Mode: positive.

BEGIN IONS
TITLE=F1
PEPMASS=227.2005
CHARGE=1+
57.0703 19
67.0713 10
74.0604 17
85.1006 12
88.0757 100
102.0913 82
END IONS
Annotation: Fragments with one fitting formula: 57.0703 C4H9+. RT 6.8 min.

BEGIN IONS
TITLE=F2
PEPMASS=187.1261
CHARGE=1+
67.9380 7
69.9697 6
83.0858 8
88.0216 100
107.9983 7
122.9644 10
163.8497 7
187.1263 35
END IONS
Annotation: Fragments with one fitting formula: 83.0858 C6H11+. Ranked ion formulas (unconfirmed): C9H19N2S+ 0.44. RT 6.1 min.

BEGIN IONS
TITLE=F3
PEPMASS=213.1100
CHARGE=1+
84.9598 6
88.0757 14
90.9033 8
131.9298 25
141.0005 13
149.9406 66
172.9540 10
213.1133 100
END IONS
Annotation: Likely inorganic or metal-containing ion. RT 2.3 min.

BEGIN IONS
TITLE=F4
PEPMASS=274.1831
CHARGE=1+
67.0547 21 C5H7+
69.0700 18 C5H9+
70.0652 13 C4H8N+
81.0702 23 C6H9+ loss of C8H19NO2S
83.0854 15 C6H11+ loss of C8H17NO2S
88.0754 28 C4H10NO+ loss of C10H18OS
95.0858 19 C7H11+ loss of C7H17NO2S
99.0196 12
106.0862 18 C4H12NO2+ loss of C10H16S
170.1902 100 C11H24N+ loss of C3H4O2S
228.1773 27 C13H26NS+ loss of CH2O2
256.2603 24
257.1567 69 C14H25O2S+ loss of NH3
274.1831 89 C14H28NO2S+ precursor
END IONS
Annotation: [M+H]+ of C14H27NO2S; a weak lead is 2-decyl-1,3-thiazolidine-4-carboxylic acid, CCCCCCCCCCC1NC(C(=O)O)CS1 or something close to it. Likely class: Carboxylic acids and derivatives. RT 5.2 min.
Ranked candidates for C14H27NO2S [M+H]+: 0.55 2-decyl-1,3-thiazolidine-4-carboxylic acid, CCCCCCCCCCC1NC(C(=O)O)CS1; 0.13 CCCCCCCCC=CCNC(CS)C(=O)O; 0.32 something else

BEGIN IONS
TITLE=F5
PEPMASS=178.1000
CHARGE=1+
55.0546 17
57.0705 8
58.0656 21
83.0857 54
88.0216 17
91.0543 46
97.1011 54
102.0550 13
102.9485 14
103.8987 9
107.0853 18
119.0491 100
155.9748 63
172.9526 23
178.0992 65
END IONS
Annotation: Fragments with one fitting formula: 107.0853 C8H11+, 97.1011 C7H13+, 83.0857 C6H11+, 55.0546 C4H7+. RT 3.9 min.

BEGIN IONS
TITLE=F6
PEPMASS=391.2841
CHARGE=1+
81.0700 18 C6H9+
93.0698 8 C7H9+
95.0854 6 C7H11+
105.0699 21 C8H9+
107.0856 6 C8H11+
119.0859 7 C9H11+
121.1011 7 C9H13+
131.0860 8 C10H11+
133.1009 10 C10H13+
145.1012 20 C11H13+
159.1166 56 C12H15+
161.1329 17 C12H17+
173.1325 11 C13H17+
187.1467 6
337.2510 17
355.2633 100 C24H35O2+ loss of 2 H2O
356.2652 6
373.2722 33
END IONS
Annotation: Ion C24H39O4+, likely [M+H]+ of C24H38O4; structure open. Likely class: Steroids and steroid derivatives. RT 4.7 min.
Ranked candidates for C24H38O4 [M+H]+: 0.09 CC(CCC(=O)O)C1CCC2C3CC(=O)C4CC(O)CCC4(C)C3CCC12C; 0.05 3beta,7beta-Dihydroxychol-5-en-24-oic Acid, CC(CCC(=O)O)C1CCC2C3C(O)C=C4CC(O)CCC4(C)C3CCC12C; 0.86 something else

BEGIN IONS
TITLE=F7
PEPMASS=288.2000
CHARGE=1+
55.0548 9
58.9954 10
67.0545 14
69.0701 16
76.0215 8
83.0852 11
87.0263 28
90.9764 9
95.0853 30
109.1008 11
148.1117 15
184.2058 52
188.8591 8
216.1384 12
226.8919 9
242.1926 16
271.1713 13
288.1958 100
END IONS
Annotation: Fragments with one fitting formula: 109.1008 C8H13+, 95.0853 C7H11+, 83.0852 C6H11+, 69.0701 C5H9+, 67.0545 C5H7+. RT 5.5 min.

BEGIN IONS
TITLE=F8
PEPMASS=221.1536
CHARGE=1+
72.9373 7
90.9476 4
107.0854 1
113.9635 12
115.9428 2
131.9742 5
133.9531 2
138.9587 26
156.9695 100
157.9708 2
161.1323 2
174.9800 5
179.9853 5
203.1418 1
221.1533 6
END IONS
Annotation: Best ion formula, uncertain: C14H21O2+. The call may need more than this one scan. Much of the strong signal is not assigned to this ion. RT 7.9 min.

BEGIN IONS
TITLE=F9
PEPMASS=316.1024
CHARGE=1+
60.0446 5 C2H6NO+
60.0812 5 C3H10N+
85.0285 100 C4H5O2+
120.9781 5
137.1199 5
150.0539 5 C8H8NO2+ loss of C5H10O6
151.0392 9 C8H7O3+ loss of C5H11NO5
155.1433 6
179.0339 21 C9H7O4+ loss of C4H11NO4
196.0615 6
197.0439 6 C9H9O5+ loss of C4H9NO3
231.1054 6
280.2646 6
298.2716 9
END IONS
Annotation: Best ion formula, uncertain: C13H18NO8+. RT 4.7 min.

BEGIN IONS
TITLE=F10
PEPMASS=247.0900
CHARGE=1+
50.9832 8
58.0695 10
74.0601 18 C3H8NO+ loss of C6H7NO5
114.0550 12 C5H8NO2+ loss of C4H7NO4
129.1375 14
132.0651 90 C5H10NO3+ loss of C4H5NO3
160.0604 100 C6H10NO4+ loss of C3H5NO2
244.1540 11
END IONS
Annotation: Best ion formula, uncertain: C9H15N2O6+. Likely class: Carboxylic acids and derivatives. RT 1.4 min.
Ranked candidates for C9H16N2O7 [M+H-H2O]+: 0.21 O=C(O)CN(CO)CCN(CC(=O)O)CC(=O)O; 0.79 something else

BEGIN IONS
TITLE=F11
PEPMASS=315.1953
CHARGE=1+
62.0134 3
187.1118 100 C13H15O+ loss of C7H12O2
226.2844 4
315.1948 49 C20H27O3+ precursor
END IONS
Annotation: Ion C20H27O3+, likely [M+H]+ of C20H26O3; structure open. RT 6.0 min.
Ranked candidates for C20H26O3 [M+H]+: 0.23 CC(C)c1ccc2c(c1)C(=O)CC1C(C)(C(=O)O)CCCC21C; 0.11 CCC1(CC=C2CCCc3cc(OC)ccc32)C(=O)CCC1O; 0.66 something else

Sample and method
Organism or sample type: Rattus norvegicus
Mass spectrometer: Q Exactive
Preparation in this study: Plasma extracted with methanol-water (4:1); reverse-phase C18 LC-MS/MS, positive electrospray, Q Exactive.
Sample metadata: extract: methanol-water (4:1); light cycle: circadian disruption; material: blood plasma; time: day 60; strain: Sprague-Dawley; treatment: control diet; latitude and longitude as deposited: 40.10 N, 102.50 W; method: C18 reverse phase, positive mode, Q Exactive
Title: ONR Primary - Rat - plasma
Repository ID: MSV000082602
